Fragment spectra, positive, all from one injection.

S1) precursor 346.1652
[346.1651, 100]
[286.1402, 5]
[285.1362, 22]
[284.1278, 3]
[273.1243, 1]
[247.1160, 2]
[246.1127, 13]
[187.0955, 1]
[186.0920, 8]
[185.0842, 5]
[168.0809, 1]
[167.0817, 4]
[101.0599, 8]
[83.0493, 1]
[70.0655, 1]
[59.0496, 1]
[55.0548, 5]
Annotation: Best ion formula, uncertain: C19H24NO5+. A better scan would help confirm this. Retention time: 1.2 min.
Peak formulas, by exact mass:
- 346.1651 = C19H24NO5+ precursor
- 285.1362 = C17H19NO3+•
- 284.1278 = C17H18NO3+ (C2H6O2 lost)
- 246.1127 = C14H16NO3+
- 186.0920 = C12H12NO+
- 185.0842 = C12H11NO+•
- 168.0809 = C12H10N+
- 101.0599 = C5H9O2+
- 83.0493 = C5H7O+
- 70.0655 = C4H8N+
- 59.0496 = C3H7O+
- 55.0548 = C4H7+

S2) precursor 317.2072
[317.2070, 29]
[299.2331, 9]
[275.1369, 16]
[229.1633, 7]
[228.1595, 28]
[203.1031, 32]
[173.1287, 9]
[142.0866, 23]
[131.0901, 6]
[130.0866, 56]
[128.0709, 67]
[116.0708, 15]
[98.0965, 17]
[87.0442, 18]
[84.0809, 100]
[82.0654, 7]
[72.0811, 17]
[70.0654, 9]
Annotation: Likely formula C15H28N2O5 ([M+H]+, ion C15H29N2O5+). Retention time: 1.4 min.
Peak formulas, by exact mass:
- 317.2070 = C15H29N2O5+ precursor
- 228.1595 = C12H22NO3+ (C3H7NO2 lost)
- 203.1031 = C8H15N2O4+
- 173.1287 = C8H17N2O2+
- 142.0866 = C7H12NO2+
- 130.0866 = C6H12NO2+
- 128.0709 = C6H10NO2+
- 116.0708 = C5H10NO2+
- 98.0965 = C6H12N+
- 87.0442 = C4H7O2+
- 84.0809 = C5H10N+
- 82.0654 = C5H8N+
- 72.0811 = C4H10N+
- 70.0654 = C4H8N+

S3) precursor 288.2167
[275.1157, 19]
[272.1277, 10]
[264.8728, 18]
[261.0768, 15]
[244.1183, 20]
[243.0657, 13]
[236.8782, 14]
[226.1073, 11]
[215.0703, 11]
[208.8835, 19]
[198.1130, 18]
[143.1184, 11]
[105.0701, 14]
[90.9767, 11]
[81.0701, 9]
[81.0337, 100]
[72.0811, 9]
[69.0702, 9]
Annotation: Best ion formula, uncertain: C15H30NO4+. Retention time: 1.2 min.

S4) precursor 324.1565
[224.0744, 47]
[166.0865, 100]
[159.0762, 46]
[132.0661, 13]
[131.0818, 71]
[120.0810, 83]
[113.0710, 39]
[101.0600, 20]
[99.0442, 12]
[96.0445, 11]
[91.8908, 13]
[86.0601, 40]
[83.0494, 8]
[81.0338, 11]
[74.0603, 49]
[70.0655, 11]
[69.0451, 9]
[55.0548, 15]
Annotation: [M+H]+ of C15H21N3O5; a weak lead is Gly-Thr-Phe, CC(O)C(NC(=O)CN)C(=O)NC(Cc1ccccc1)C(=O)O or something close to it. Retention time: 1.4 min.
Peak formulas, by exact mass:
- 166.0865 = C9H12NO2+
- 159.0762 = C6H11N2O3+
- 132.0661 = C5H10NO3+
- 131.0818 = C5H11N2O2+
- 120.0810 = C8H10N+
- 113.0710 = C5H9N2O+
- 101.0600 = C5H9O2+
- 99.0442 = C5H7O2+
- 96.0445 = C5H6NO+
- 86.0601 = C4H8NO+
- 83.0494 = C5H7O+
- 81.0338 = C5H5O+
- 74.0603 = C3H8NO+
- 70.0655 = C4H8N+
- 69.0451 = C3H5N2+
- 55.0548 = C4H7+
Ranked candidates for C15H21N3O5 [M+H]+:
- Gly-Thr-Phe, CC(O)C(NC(=O)CN)C(=O)NC(Cc1ccccc1)C(=O)O, p=0.51
- Ala-Ser-Phe, CC(N)C(=O)NC(CO)C(=O)NC(Cc1ccccc1)C(=O)O, p=0.03
- something else, p=0.46

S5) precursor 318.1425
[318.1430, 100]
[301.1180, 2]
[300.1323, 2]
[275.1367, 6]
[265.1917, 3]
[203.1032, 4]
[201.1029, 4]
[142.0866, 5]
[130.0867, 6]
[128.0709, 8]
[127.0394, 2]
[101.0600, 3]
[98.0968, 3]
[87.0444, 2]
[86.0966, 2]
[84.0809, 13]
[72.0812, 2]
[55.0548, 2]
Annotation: Best ion formula, uncertain: C14H21N3NaO4+. Retention time: 1.4 min.
Peak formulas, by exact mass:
- 318.1430 = C14H21N3NaO4+ precursor
- 301.1180 = C14H18N2NaO4+ (NH3 lost)
- 300.1323 = C14H19N3NaO3+ (H2O lost)
- 275.1367 = C13H20N2NaO3+ (HNCO lost)
- 203.1032 = C8H15N2O4+
- 201.1029 = C12H13N2O+
- 142.0866 = C7H12NO2+
- 130.0867 = C6H12NO2+
- 128.0709 = C6H10NO2+
- 127.0394 = C6H7O3+
- 101.0600 = C5H9O2+
- 98.0968 = C6H12N+
- 87.0444 = C4H7O2+
- 86.0966 = C5H12N+
- 84.0809 = C5H10N+
- 72.0812 = C4H10N+
- 55.0548 = C4H7+

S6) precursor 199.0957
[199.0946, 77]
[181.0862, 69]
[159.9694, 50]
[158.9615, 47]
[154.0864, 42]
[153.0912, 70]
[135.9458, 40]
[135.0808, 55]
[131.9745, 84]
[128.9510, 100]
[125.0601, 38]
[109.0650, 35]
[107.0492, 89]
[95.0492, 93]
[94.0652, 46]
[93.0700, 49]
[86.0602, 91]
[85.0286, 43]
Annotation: Precursor loses H2O to 181.0862, CH2O2 to 153.0912, CH2O2 + H2O to 135.0808. By mass alone: 135.0808 C9H11O+, 125.0601 C7H9O2+, 94.0652 C6H8N+, 93.0700 C7H9+, 85.0286 C4H5O2+. Retention time: 1.2 min.

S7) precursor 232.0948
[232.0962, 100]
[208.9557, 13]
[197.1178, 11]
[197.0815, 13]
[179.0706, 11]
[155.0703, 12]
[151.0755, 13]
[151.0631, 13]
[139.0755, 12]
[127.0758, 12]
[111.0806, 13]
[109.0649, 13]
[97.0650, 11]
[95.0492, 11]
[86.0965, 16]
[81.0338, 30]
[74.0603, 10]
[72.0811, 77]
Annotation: Likely formula C11H15NO3 ([M+Na]+, ion C11H15NNaO3+). Retention time: 1.3 min.
Peak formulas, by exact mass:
- 232.0962 = C11H15NNaO3+ precursor
- 179.0706 = C10H11O3+ (CH4NNa lost)
- 155.0703 = C8H11O3+ (C3H4NNa lost)
- 151.0755 = C9H11O2+ (C2H4NNaO lost)
- 151.0631 = C8H9NO2+•
- 139.0755 = C8H11O2+ (C3H4NNaO lost)
- 127.0758 = C7H11O2+
- 111.0806 = C7H11O+
- 109.0649 = C7H9O+
- 97.0650 = C6H9O+
- 95.0492 = C6H7O+
- 86.0965 = C5H12N+
- 81.0338 = C5H5O+
- 74.0603 = C3H8NO+
- 72.0811 = C4H10N+

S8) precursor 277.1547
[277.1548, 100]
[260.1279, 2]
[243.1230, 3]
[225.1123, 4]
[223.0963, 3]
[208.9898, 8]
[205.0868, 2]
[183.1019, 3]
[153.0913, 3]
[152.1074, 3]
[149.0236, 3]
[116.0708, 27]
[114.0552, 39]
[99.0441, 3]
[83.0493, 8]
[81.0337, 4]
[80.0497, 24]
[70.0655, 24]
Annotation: Tentatively O=C(O)C1CCCN1C(=O)CCCC[n+]1ccccc1 (C15H21N2O3, [M]+). Class: Carboxylic acids and derivatives. Retention time: 1.2 min.
Peak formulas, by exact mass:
- 277.1548 = C15H21N2O3+ precursor
- 260.1279 = C15H18NO3+ (NH3 lost)
- 205.0868 = C12H13O3+ (C3H8N2 lost)
- 183.1019 = C10H15O3+ (C5H6N2 lost)
- 153.0913 = C9H13O2+
- 152.1074 = C9H14NO+
- 149.0236 = C8H5O3+
- 116.0708 = C5H10NO2+
- 114.0552 = C5H8NO2+
- 99.0441 = C5H7O2+
- 83.0493 = C5H7O+
- 81.0337 = C5H5O+
- 80.0497 = C5H6N+
- 70.0655 = C4H8N+
Ranked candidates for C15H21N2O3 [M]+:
- O=C(O)C1CCCN1C(=O)CCCC[n+]1ccccc1, p=0.67
- something else, p=0.33

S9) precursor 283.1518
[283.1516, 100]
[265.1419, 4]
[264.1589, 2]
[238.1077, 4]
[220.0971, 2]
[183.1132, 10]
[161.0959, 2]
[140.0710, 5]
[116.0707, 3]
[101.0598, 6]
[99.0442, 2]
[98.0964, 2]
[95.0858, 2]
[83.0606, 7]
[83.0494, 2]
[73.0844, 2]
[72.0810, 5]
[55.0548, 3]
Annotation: Ranked ion formulas (unconfirmed): C11H19N6O3+ 0.38. Precursor loses H2O to 265.1419. By mass alone: 116.0707 C5H10NO2+, 98.0964 C6H12N+, 95.0858 C7H11+, 83.0606 C4H7N2+, 83.0494 C5H7O+, 72.0810 C4H10N+, 55.0548 C4H7+. Retention time: 1.4 min.

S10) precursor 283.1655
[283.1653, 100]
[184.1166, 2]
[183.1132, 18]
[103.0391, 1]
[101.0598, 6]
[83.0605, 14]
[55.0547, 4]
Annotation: Best ion formula, uncertain: C14H23N2O4+. Retention time: 1.2 min.
Peak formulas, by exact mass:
- 283.1653 = C14H23N2O4+ precursor
- 183.1132 = C9H15N2O2+
- 103.0391 = C4H7O3+
- 101.0598 = C5H9O2+
- 83.0605 = C4H7N2+
- 55.0547 = C4H7+
Ranked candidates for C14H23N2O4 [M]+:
- Cc1n(CCCCC(=O)O)cc[n+]1CCCCC(=O)O (in silico), p=0.16
- something else, p=0.84

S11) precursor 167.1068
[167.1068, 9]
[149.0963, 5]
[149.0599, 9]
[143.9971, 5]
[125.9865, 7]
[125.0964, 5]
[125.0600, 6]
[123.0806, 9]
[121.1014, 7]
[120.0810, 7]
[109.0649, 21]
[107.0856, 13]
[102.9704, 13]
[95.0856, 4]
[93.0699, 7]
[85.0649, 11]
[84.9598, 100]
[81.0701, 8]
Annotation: Likely formula C10H14O2 ([M+H]+, ion C10H15O2+). Some main peaks are unassigned, so the spectrum may be mixed. Retention time: 1.3 min.

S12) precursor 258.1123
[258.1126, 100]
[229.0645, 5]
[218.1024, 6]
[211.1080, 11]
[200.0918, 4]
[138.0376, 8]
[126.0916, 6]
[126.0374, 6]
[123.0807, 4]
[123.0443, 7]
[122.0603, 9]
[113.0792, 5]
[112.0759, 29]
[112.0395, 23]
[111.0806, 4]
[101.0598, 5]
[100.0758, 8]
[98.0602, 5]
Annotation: Best ion formula, uncertain: C15H16NO3+. Retention time: 1.2 min.
Peak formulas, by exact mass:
- 258.1126 = C15H16NO3+ precursor
- 126.0916 = C7H12NO+
- 123.0807 = C8H11O+
- 123.0443 = C7H7O2+
- 122.0603 = C7H8NO+
- 112.0759 = C6H10NO+
- 112.0395 = C5H6NO2+
- 111.0806 = C7H11O+
- 101.0598 = C5H9O2+
- 100.0758 = C5H10NO+
- 98.0602 = C5H8NO+

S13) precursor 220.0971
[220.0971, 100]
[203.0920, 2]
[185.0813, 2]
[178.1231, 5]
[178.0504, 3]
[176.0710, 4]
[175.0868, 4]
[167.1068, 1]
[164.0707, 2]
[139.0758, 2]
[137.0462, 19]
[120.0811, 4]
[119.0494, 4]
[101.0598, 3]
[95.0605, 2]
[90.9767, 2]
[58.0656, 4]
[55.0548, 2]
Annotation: Best ion formula, uncertain: C12H14NO3+. A better scan would help confirm this. Retention time: 1.2 min.

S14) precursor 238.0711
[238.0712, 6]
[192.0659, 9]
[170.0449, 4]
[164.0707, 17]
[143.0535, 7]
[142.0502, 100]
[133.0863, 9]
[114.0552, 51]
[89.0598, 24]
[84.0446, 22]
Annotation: Tentatively O=C(CN1C(=O)CCC1C(=O)O)c1ccco1 (C11H11NO5, [M+H]+). Class: Carboxylic acids and derivatives. Retention time: 1.1 min.
Peak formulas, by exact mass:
- 238.0712 = C11H12NO5+ precursor
- 192.0659 = C10H10NO3+ (CH2O2 lost)
- 170.0449 = C7H8NO4+ (C4H4O lost)
- 164.0707 = C9H10NO2+ (C2H2O3 lost)
- 142.0502 = C6H8NO3+ (C5H4O2 lost)
- 114.0552 = C5H8NO2+
- 84.0446 = C4H6NO+
Ranked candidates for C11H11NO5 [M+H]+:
- O=C(CN1C(=O)CCC1C(=O)O)c1ccco1, p=0.69
- something else, p=0.31

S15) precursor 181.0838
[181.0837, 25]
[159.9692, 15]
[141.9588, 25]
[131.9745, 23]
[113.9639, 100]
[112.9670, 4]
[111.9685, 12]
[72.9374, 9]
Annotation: The ion is C8H14NaO3+. Another ion of the same compound would help confirm this. Some main peaks are unassigned, so the spectrum may be mixed. Retention time: 1.2 min.

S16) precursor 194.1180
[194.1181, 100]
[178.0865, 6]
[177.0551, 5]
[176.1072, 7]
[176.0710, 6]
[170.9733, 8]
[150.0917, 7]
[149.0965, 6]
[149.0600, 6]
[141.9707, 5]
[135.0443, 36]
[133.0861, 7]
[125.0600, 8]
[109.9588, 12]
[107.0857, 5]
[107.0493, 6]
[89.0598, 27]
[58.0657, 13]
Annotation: Likely formula C11H15NO2 ([M+H]+, ion C11H16NO2+). Retention time: 1.3 min.
Peak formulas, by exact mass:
- 194.1181 = C11H16NO2+ precursor
- 178.0865 = C10H12NO2+ (CH4 lost)
- 176.1072 = C11H14NO+ (H2O lost)
- 150.0917 = C9H12NO+ (C2H4O lost)
- 149.0965 = C10H13O+ (CH3NO lost)
- 149.0600 = C9H9O2+ (C2H7N lost)
- 135.0443 = C8H7O2+ (C3H9N lost)
- 125.0600 = C7H9O2+ (C4H7N lost)
- 107.0857 = C8H11+ (C3H5NO2 lost)
- 107.0493 = C7H7O+ (C4H9NO lost)
- 58.0657 = C3H8N+

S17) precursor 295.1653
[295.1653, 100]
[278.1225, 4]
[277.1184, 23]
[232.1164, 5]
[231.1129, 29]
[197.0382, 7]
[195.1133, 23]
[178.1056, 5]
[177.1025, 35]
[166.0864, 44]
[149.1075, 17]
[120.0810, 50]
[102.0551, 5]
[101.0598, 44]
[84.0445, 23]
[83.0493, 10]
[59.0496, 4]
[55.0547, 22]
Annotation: [M+H]+ of C15H22N2O4; a weak lead is H-Leu-Tyr-OH, CC(C)CC(N)C(=O)NC(Cc1ccc(O)cc1)C(=O)O or something close to it. Class: Carboxylic acids and derivatives. A better scan would help confirm this. Retention time: 1.3 min.
Peak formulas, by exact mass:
- 295.1653 = C15H23N2O4+ precursor
- 231.1129 = C13H15N2O2+ (C2H8O2 lost)
- 195.1133 = C10H15N2O2+
- 177.1025 = C10H13N2O+
- 166.0864 = C9H12NO2+
- 149.1075 = C9H13N2+
- 120.0810 = C8H10N+
- 102.0551 = C4H8NO2+
- 101.0598 = C5H9O2+
- 84.0445 = C4H6NO+
- 83.0493 = C5H7O+
- 59.0496 = C3H7O+
- 55.0547 = C4H7+
Ranked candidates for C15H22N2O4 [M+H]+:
- Ile-Tyr, CCC(C)C(N)C(=O)NC(Cc1ccc(O)cc1)C(=O)O, p=0.06
- H-Leu-Tyr-OH, CC(C)CC(N)C(=O)NC(Cc1ccc(O)cc1)C(=O)O, p=0.04
- something else, p=0.90

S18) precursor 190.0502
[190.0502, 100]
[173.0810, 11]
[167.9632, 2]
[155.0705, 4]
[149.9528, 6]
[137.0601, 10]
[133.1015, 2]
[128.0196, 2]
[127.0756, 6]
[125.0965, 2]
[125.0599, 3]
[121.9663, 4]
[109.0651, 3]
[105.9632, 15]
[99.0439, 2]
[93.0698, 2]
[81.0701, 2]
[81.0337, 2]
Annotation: Best ion formula, uncertain: C10H8NO3+. Another ion of the same compound would help confirm this. Retention time: 1.3 min.

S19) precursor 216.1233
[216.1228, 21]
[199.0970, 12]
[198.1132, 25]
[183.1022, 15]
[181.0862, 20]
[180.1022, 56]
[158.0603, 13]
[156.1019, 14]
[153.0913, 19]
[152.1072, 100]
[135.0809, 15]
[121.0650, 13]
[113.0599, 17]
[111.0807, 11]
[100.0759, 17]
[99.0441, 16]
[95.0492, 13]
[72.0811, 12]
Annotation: Tentatively 3-methyl-2-(4-oxopentanoylamino)butanoic acid, CC(=O)CCC(=O)NC(C(=O)O)C(C)C (C10H17NO4, [M+H]+). Retention time: 1.2 min.
Peak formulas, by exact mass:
- 216.1228 = C10H18NO4+ precursor
- 199.0970 = C10H15O4+ (NH3 lost)
- 198.1132 = C10H16NO3+ (H2O lost)
- 181.0862 = C10H13O3+ (H2O + NH3 lost)
- 180.1022 = C10H14NO2+ (2 H2O lost)
- 156.1019 = C8H14NO2+ (C2H4O2 lost)
- 153.0913 = C9H13O2+ (CH5NO2 lost)
- 152.1072 = C9H14NO+ (CH2O2 + H2O lost)
- 135.0809 = C9H11O+ (CH7NO3 lost)
- 121.0650 = C8H9O+ (C2H9NO3 lost)
- 113.0599 = C6H9O2+
- 111.0807 = C7H11O+
- 100.0759 = C5H10NO+
- 99.0441 = C5H7O2+
- 95.0492 = C6H7O+
- 72.0811 = C4H10N+
Ranked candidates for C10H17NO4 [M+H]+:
- 3-methyl-2-(4-oxopentanoylamino)butanoic acid, CC(=O)CCC(=O)NC(C(=O)O)C(C)C, p=0.64
- something else, p=0.36

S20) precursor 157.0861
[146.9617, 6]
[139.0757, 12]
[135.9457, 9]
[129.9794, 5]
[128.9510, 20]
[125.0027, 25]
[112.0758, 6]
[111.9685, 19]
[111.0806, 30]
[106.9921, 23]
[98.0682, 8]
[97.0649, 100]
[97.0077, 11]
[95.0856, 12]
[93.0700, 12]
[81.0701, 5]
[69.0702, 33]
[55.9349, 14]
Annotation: Likely formula C8H12O3 ([M+H]+, ion C8H13O3+). Retention time: 1.4 min.
Peak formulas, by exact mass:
- 139.0757 = C8H11O2+ (H2O lost)
- 111.0806 = C7H11O+ (CH2O2 lost)
- 97.0649 = C6H9O+ (C2H4O2 lost)
- 95.0856 = C7H11+ (CH2O3 lost)
- 93.0700 = C7H9+ (CH2O2 + H2O lost)
- 81.0701 = C6H9+ (C2H4O3 lost)
- 69.0702 = C5H9+ (C3H4O3 lost)

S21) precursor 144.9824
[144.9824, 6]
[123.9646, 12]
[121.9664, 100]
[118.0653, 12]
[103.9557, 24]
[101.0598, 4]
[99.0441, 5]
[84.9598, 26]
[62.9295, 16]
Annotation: Likely inorganic or metal-containing ion. A better scan would help confirm this. Retention time: 1.1 min.

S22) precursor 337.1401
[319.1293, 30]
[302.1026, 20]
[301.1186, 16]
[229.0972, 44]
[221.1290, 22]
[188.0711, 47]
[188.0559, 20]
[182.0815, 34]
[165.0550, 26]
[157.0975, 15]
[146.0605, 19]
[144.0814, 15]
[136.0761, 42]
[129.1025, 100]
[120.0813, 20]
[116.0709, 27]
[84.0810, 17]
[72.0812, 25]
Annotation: Likely formula C16H20N2O6 ([M+H]+, ion C16H21N2O6+). A better scan would help confirm this. Retention time: 1.2 min.
Peak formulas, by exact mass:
- 319.1293 = C16H19N2O5+ (H2O lost)
- 302.1026 = C16H16NO5+ (H2O + NH3 lost)
- 301.1186 = C16H17N2O4+ (2 H2O lost)
- 229.0972 = C13H13N2O2+
- 221.1290 = C12H17N2O2+
- 188.0711 = C11H10NO2+
- 188.0559 = C7H10NO5+
- 182.0815 = C9H12NO3+
- 165.0550 = C9H9O3+
- 157.0975 = C7H13N2O2+
- 146.0605 = C9H8NO+
- 144.0814 = C10H10N+
- 136.0761 = C8H10NO+
- 129.1025 = C6H13N2O+
- 120.0813 = C8H10N+
- 116.0709 = C5H10NO2+
- 84.0810 = C5H10N+
- 72.0812 = C4H10N+
Ranked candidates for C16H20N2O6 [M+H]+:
- NC(Cc1cn(C2OCC(O)C(O)C2O)c2ccccc12)C(=O)O, p=0.07
- NC(Cc1c(C2OCC(O)C(O)C2O)[nH]c2ccccc12)C(=O)O, p=0.06
- NC(Cc1cn(C2OC(CO)C(O)C2O)c2ccccc12)C(=O)O (in silico), p=0.04
- O=C(O)C1Cc2c([nH]c3ccccc23)C(C(O)C(O)C(O)CO)N1, p=0.04
- something else, p=0.79

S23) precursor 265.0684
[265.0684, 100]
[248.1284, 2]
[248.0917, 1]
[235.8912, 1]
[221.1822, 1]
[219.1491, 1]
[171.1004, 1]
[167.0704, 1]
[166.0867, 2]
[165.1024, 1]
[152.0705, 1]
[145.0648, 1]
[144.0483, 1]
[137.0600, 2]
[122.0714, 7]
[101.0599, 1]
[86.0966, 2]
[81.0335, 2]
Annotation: By mass alone: 86.0966 C5H12N+. Retention time: 1.4 min.

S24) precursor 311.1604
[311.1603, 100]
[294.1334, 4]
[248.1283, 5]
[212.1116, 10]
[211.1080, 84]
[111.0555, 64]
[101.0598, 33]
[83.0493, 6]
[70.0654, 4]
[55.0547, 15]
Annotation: The ion is C15H23N2O5+. Class: Carboxylic acids and derivatives. A better scan would help confirm this. Retention time: 1.3 min.
Peak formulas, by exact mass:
- 311.1603 = C15H23N2O5+ precursor
- 294.1334 = C15H20NO5+ (NH3 lost)
- 248.1283 = C14H18NO3+ (CH5NO2 lost)
- 211.1080 = C10H15N2O3+
- 111.0555 = C5H7N2O+
- 101.0598 = C5H9O2+
- 83.0493 = C5H7O+
- 70.0654 = C4H8N+
- 55.0547 = C4H7+

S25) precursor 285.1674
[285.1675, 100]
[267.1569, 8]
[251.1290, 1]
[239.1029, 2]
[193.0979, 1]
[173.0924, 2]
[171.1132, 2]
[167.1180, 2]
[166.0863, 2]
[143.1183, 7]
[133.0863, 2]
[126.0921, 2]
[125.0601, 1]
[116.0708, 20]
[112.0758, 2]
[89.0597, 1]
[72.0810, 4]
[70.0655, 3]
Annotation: Ranked ion formulas (unconfirmed): C11H21N6O3+ 0.84. Top candidate: [M+H]+ of C11H20N6O3. Under C11H21N6O3+: main product ions: 267.1569 C11H19N6O2+, 173.0924 C7H13N2O3+, 171.1132 C8H15N2O2+, 167.1180 C9H15N2O+, 143.1183 C7H15N2O+, 126.0921 C7H12NO+, 125.0601 C7H9O2+, 116.0708 C5H10NO2+, 112.0758 C6H10NO+, 72.0810 C4H10N+, 70.0655 C4H8N+. Precursor loses H2O to 267.1569. Retention time: 1.1 min.

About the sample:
Source: Homo sapiens
Acquired on: Q Exactive
Study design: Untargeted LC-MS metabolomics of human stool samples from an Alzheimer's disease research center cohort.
Material: stool
Study: U19 Stanford ADRC Samples
Keywords: metabolomics, stool samples
